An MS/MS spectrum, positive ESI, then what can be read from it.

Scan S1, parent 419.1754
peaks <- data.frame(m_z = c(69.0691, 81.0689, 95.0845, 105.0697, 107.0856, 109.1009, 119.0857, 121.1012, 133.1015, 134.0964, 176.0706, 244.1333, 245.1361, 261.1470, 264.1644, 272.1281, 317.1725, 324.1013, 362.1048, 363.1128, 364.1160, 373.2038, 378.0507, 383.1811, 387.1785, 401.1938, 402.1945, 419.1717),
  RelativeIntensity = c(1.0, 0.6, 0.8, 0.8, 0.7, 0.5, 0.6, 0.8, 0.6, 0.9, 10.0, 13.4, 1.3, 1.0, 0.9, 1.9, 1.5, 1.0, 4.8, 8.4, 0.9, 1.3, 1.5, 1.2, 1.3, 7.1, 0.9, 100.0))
Mass differences fit C4H8 to 363.1128. By mass alone: 134.0964 C9H12N+, 107.0856 C8H11+, 105.0697 C8H9+. No confident formula. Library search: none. RT 269 s.

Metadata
Organism: Alternaria
Acquired on: Q Exactive
Preparation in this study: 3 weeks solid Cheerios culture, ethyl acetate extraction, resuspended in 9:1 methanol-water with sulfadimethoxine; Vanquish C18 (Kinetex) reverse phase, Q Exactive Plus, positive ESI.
Time: 3 weeks
Extract: ethyl acetate
Material: fungal culture extract
Method: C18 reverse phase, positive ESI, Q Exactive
Study: Chemical and Genetic Fungal Diversity
Repository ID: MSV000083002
